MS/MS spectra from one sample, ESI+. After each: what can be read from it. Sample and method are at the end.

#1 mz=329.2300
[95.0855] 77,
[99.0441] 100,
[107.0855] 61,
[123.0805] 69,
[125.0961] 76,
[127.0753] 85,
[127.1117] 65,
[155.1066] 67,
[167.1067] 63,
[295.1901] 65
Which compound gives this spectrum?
Ion C18H33O5+, likely [M+H]+ of C18H32O5; structure open. It comes off at 153 s.
Assigned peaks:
- 95.0855 C7H11+
- 99.0441 C5H7O2+
- 107.0855 C8H11+
- 127.0753 C7H11O2+
- 127.1117 C8H15O+
- 155.1066 C9H15O2+
- 167.1067 C10H15O2+
- 295.1901 C17H27O4+ loss of CH6O

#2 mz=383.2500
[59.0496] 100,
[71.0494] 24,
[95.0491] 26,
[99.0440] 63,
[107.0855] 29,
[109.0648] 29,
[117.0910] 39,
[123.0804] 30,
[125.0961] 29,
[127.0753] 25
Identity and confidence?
By mass alone: 107.0855 C8H11+, 59.0496 C3H7O+. No formula scored well. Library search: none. It comes off at 160 s.

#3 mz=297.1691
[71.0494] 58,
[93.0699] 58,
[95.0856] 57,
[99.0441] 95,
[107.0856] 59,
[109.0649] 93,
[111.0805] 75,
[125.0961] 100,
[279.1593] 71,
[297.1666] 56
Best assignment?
Losses from the precursor: H2O to 279.1593. Tentative formulas, best first: C16H25O5+ 0.89. If right, neutral C16H24O5, [M+H]+. Under C16H25O5+: fragments: 279.1593 C16H23O4+, 111.0805 C7H11O+, 109.0649 C7H9O+, 107.0856 C8H11+, 99.0441 C5H7O2+, 95.0856 C7H11+, 93.0699 C7H9+, 71.0494 C4H7O+. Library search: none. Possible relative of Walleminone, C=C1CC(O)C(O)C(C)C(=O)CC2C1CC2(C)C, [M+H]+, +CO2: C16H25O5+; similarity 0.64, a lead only. It comes off at 152 s.

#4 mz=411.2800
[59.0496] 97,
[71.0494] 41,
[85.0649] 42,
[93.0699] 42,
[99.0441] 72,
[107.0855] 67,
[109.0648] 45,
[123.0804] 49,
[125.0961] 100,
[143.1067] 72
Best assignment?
By mass alone: 107.0855 C8H11+, 93.0699 C7H9+, 59.0496 C3H7O+. No formula scored well. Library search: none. It comes off at 164 s.

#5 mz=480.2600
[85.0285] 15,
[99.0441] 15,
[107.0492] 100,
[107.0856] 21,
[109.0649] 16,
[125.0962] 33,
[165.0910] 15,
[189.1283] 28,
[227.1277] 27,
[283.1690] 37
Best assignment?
Tentatively OCC1OC(OC(CCCCc2ccc(O)cc2)CCc2ccc(O)cc2)C(O)C(O)C1O or a related isomer (C25H34O8, [M+NH4]+). It comes off at 157 s.
Assigned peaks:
- 85.0285 C4H5O2+
- 99.0441 C5H7O2+
- 107.0492 C7H7O+
- 107.0856 C8H11+
- 109.0649 C7H9O+
- 165.0910 C10H13O2+
- 189.1283 C13H17O+
- 227.1277 C12H19O4+
- 283.1690 C19H23O2+
Structure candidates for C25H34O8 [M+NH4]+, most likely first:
- OCC1OC(OC(CCCCc2ccc(O)cc2)CCc2ccc(O)cc2)C(O)C(O)C1O 0.15
- OCC1OC(Oc2ccc(CCCCC(O)CCc3ccc(O)cc3)cc2)C(O)C(O)C1O 0.04
- none of these 0.81

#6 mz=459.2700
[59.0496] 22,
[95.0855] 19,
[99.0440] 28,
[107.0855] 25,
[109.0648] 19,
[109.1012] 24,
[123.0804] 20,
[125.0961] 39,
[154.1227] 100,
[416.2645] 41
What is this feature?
Ion C22H39N2O8+, likely [M+H]+ of C22H38N2O8; structure open. This scan alone may not settle the call. It comes off at 163 s.
Assigned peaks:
- 59.0496 C3H7O+
- 95.0855 C7H11+
- 99.0440 C5H7O2+
- 107.0855 C8H11+
- 109.0648 C7H9O+
- 109.1012 C8H13+
- 154.1227 C9H16NO+
- 416.2645 C21H38NO7+ loss of HNCO

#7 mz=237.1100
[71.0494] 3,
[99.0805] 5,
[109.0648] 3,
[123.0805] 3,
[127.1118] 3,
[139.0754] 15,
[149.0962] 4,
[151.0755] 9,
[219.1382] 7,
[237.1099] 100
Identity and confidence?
Tentative composition C13H17O4+. Another ion of the same compound would help confirm this. It comes off at 154 s.
Assigned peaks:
- 71.0494 C4H7O+
- 99.0805 C6H11O+
- 109.0648 C7H9O+
- 139.0754 C8H11O2+ loss of C5H6O2
- 151.0755 C9H11O2+ loss of C4H6O2
- 237.1099 precursor

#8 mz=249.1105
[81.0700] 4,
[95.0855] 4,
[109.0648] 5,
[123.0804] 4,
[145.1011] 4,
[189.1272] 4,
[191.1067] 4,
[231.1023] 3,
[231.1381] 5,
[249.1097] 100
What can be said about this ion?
Ion C12H18NaO4+, likely [M+Na]+ of C12H18O4; structure open. This scan alone may not settle the call. It comes off at 158 s.
Assigned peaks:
- 81.0700 C6H9+
- 95.0855 C7H11+
- 109.0648 C7H9O+
- 145.1011 C11H13+
- 191.1067 C12H15O2+ loss of H3NaO2
- 249.1097 precursor

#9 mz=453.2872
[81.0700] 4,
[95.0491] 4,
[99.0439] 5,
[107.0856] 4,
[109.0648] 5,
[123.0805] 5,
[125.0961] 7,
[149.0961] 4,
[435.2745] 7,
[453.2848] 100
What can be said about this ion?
Tentative composition C25H41O7+. This scan alone may not settle the call. It comes off at 157 s.
Assigned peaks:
- 81.0700 C6H9+
- 95.0491 C6H7O+
- 99.0439 C5H7O2+
- 107.0856 C8H11+
- 109.0648 C7H9O+
- 435.2745 C25H39O6+ loss of H2O
- 453.2848 precursor

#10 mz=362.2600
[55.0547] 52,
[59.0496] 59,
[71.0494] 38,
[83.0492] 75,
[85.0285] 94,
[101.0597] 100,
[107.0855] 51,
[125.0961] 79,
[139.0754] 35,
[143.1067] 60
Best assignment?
By mass alone: 107.0855 C8H11+, 85.0285 C4H5O2+, 59.0496 C3H7O+, 55.0547 C4H7+. No formula scored well. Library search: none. It comes off at 161 s.

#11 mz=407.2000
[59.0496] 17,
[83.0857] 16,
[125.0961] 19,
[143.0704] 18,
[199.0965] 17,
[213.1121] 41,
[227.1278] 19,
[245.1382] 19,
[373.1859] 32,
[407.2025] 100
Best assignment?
Ion C20H32NaO7+, likely [M+Na]+ of C20H32O7; structure open. This scan alone may not settle the call. It comes off at 154 s.
Assigned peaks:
- 59.0496 C3H7O+
- 83.0857 C6H11+
- 143.0704 C7H11O3+
- 199.0965 C10H15O4+
- 213.1121 C11H17O4+
- 227.1278 C12H19O4+
- 245.1382 C12H21O5+
- 407.2025 precursor

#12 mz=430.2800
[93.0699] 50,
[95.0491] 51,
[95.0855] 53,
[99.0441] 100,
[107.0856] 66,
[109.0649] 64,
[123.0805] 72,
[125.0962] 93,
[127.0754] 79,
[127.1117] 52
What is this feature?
Ion formula C22H40NO7+; adduct and structure open. This scan alone may not settle the call. It comes off at 157 s.
Assigned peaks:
- 93.0699 C7H9+
- 95.0491 C6H7O+
- 95.0855 C7H11+
- 99.0441 C5H7O2+
- 107.0856 C8H11+
- 109.0649 C7H9O+
- 127.0754 C7H11O2+
- 127.1117 C8H15O+

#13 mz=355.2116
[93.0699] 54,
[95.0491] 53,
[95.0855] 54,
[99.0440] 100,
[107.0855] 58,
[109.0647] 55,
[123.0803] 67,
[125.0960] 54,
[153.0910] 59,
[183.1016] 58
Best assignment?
Tentative composition C19H31O6+. This scan alone may not settle the call. It comes off at 158 s.
Assigned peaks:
- 93.0699 C7H9+
- 95.0491 C6H7O+
- 95.0855 C7H11+
- 99.0440 C5H7O2+
- 107.0855 C8H11+
- 109.0647 C7H9O+
- 183.1016 C10H15O3+

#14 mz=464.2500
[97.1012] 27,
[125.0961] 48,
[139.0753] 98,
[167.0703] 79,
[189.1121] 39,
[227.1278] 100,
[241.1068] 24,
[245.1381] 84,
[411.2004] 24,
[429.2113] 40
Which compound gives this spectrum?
Tentative composition C21H38NO10+. It comes off at 160 s.
Assigned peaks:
- 97.1012 C7H13+
- 139.0753 C8H11O2+
- 167.0703 C9H11O3+
- 189.1121 C9H17O4+
- 227.1278 C12H19O4+
- 241.1068 C12H17O5+
- 245.1381 C12H21O5+
- 411.2004 C21H31O8+ loss of 2 H2O + NH3
- 429.2113 C21H33O9+ loss of H2O + NH3

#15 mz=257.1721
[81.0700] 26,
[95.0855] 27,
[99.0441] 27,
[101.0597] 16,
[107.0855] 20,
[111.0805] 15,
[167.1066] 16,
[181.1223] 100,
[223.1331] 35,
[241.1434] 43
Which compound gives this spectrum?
Tentative composition C14H25O4+. Another ion of the same compound would help confirm this. It comes off at 161 s.
Assigned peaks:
- 81.0700 C6H9+
- 95.0855 C7H11+
- 99.0441 C5H7O2+
- 101.0597 C5H9O2+
- 107.0855 C8H11+
- 111.0805 C7H11O+
- 167.1066 C10H15O2+ loss of C4H10O2
- 181.1223 C11H17O2+ loss of C3H8O2
- 223.1331 C13H19O3+ loss of CH6O
- 241.1434 C13H21O4+ loss of CH4

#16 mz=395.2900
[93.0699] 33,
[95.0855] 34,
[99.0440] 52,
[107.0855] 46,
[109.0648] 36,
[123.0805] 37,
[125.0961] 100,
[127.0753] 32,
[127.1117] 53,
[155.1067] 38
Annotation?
By mass alone: 107.0855 C8H11+, 95.0855 C7H11+, 93.0699 C7H9+. No formula scored well. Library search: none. It comes off at 155 s.

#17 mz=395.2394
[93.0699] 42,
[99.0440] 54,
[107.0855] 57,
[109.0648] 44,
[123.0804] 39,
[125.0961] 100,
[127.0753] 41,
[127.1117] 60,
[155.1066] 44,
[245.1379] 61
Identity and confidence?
Tentative composition C22H35O6+. This scan alone may not settle the call. It comes off at 158 s.
Assigned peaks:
- 93.0699 C7H9+
- 99.0440 C5H7O2+
- 107.0855 C8H11+
- 109.0648 C7H9O+
- 127.0753 C7H11O2+
- 127.1117 C8H15O+
- 155.1066 C9H15O2+
- 245.1379 C12H21O5+

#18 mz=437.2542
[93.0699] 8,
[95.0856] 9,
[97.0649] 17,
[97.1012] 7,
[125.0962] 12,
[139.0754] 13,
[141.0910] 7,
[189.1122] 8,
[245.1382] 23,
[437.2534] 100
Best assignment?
Tentative composition C24H38NO4S+. What was isolated is the M+1 isotope of that ion. It comes off at 154 s.

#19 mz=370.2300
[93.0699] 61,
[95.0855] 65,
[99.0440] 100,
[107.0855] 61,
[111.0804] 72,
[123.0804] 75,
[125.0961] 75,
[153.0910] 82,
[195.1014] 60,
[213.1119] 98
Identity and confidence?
By mass alone: 107.0855 C8H11+, 95.0855 C7H11+, 93.0699 C7H9+. No formula scored well. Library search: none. It comes off at 161 s.

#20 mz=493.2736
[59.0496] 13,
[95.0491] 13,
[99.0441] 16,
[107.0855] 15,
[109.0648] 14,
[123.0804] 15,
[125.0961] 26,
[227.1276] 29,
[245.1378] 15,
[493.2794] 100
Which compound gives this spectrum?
By mass alone: 107.0855 C8H11+, 59.0496 C3H7O+. Tentative formulas, best first: C26H41N2O5S+ 0.13. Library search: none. It comes off at 161 s.

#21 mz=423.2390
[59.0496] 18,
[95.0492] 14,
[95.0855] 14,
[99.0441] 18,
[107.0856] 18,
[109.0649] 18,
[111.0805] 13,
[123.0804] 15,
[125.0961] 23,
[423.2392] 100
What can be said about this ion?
By mass alone: 107.0856 C8H11+, 95.0855 C7H11+, 59.0496 C3H7O+. Tentative formulas, best first: C23H35O7+ 0.27. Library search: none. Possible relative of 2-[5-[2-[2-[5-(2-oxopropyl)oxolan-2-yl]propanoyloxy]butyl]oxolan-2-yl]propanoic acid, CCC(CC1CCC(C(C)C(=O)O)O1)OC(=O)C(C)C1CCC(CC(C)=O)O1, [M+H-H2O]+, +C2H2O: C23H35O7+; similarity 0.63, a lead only. It comes off at 156 s.

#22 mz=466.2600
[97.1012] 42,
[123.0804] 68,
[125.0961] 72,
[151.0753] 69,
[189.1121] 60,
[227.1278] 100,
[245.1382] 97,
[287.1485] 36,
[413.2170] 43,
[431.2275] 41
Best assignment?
Tentative composition C21H40NO10+. It comes off at 159 s.
Assigned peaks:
- 97.1012 C7H13+
- 151.0753 C9H11O2+
- 189.1121 C9H17O4+
- 227.1278 C12H19O4+
- 245.1382 C12H21O5+
- 287.1485 C14H23O6+
- 413.2170 C21H33O8+ loss of 2 H2O + NH3
- 431.2275 C21H35O9+ loss of H2O + NH3

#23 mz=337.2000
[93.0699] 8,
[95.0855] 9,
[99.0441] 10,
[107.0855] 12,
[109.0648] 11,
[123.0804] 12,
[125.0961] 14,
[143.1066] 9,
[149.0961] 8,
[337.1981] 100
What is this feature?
Tentative composition C19H29O5+. Another ion of the same compound would help confirm this. It comes off at 161 s.
Assigned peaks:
- 93.0699 C7H9+
- 95.0855 C7H11+
- 99.0441 C5H7O2+
- 107.0855 C8H11+
- 109.0648 C7H9O+
- 143.1066 C8H15O2+
- 337.1981 precursor

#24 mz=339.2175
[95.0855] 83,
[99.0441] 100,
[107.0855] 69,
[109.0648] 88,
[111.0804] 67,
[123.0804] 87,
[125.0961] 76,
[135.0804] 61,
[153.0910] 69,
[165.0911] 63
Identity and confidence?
Ion C19H31O5+, likely [M+H]+ of C19H30O5; structure open. It comes off at 155 s.
Assigned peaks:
- 95.0855 C7H11+
- 99.0441 C5H7O2+
- 107.0855 C8H11+
- 109.0648 C7H9O+
- 111.0804 C7H11O+
- 165.0911 C10H13O2+

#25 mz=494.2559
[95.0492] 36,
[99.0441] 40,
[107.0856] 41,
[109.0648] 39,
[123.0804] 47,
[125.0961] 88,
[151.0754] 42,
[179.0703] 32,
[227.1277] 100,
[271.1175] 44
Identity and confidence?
Ion C22H40NO11+, likely [M+NH4]+ of C22H36O11; structure open. It comes off at 160 s.
Assigned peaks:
- 95.0492 C6H7O+
- 99.0441 C5H7O2+
- 107.0856 C8H11+
- 109.0648 C7H9O+
- 151.0754 C9H11O2+
- 179.0703 C10H11O3+
- 227.1277 C12H19O4+
- 271.1175 C13H19O6+

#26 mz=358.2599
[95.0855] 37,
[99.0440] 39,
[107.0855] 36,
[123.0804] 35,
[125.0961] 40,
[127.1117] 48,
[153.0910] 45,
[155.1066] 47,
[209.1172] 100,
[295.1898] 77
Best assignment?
Tentative composition C19H36NO5+. It comes off at 163 s.
Assigned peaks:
- 95.0855 C7H11+
- 99.0440 C5H7O2+
- 107.0855 C8H11+
- 127.1117 C8H15O+
- 155.1066 C9H15O2+
- 295.1898 C17H27O4+ loss of C2H9NO

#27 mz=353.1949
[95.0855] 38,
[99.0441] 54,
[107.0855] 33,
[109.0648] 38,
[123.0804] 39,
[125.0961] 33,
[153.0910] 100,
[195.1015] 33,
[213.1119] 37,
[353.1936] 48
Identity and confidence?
Ion C19H29O6+, likely [M+H]+ of C19H28O6; structure open. It comes off at 159 s.
Assigned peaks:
- 95.0855 C7H11+
- 99.0441 C5H7O2+
- 107.0855 C8H11+
- 109.0648 C7H9O+
- 195.1015 C11H15O3+
- 213.1119 C11H17O4+
- 353.1936 precursor

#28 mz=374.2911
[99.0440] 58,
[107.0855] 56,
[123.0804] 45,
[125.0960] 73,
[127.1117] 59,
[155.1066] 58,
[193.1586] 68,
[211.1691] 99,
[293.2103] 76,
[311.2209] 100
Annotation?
Ion C20H40NO5+, likely [M+NH4]+ of C20H36O5; structure open. This scan alone may not settle the call. It comes off at 162 s.
Assigned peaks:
- 99.0440 C5H7O2+
- 107.0855 C8H11+
- 127.1117 C8H15O+
- 155.1066 C9H15O2+
- 193.1586 C13H21O+
- 211.1691 C13H23O2+
- 293.2103 C18H29O3+ loss of C2H11NO2
- 311.2209 C18H31O4+ loss of C2H9NO

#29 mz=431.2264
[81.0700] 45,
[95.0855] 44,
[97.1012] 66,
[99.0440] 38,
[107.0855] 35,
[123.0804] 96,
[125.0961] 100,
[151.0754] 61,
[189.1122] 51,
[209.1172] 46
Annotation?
Tentative composition C21H35O9+. It comes off at 159 s.
Assigned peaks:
- 81.0700 C6H9+
- 95.0855 C7H11+
- 97.1012 C7H13+
- 99.0440 C5H7O2+
- 107.0855 C8H11+
- 151.0754 C9H11O2+
- 189.1122 C9H17O4+
- 209.1172 C12H17O3+

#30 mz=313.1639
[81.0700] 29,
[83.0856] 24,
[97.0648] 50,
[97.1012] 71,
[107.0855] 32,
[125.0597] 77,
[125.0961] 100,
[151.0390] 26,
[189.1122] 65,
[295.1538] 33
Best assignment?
Tentative composition C16H25O6+. It comes off at 154 s.
Assigned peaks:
- 81.0700 C6H9+
- 83.0856 C6H11+
- 97.0648 C6H9O+
- 97.1012 C7H13+
- 107.0855 C8H11+
- 125.0597 C7H9O2+
- 151.0390 C8H7O3+
- 189.1122 C9H17O4+
- 295.1538 C16H23O5+ loss of H2O

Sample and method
Organism or sample type: Homo sapiens
Instrument: Q Exactive
Run details: extract: ethanol-water (9:1); method: C18 reverse phase, positive ESI, Q Exactive; material: oral cavity swab; time: day 3
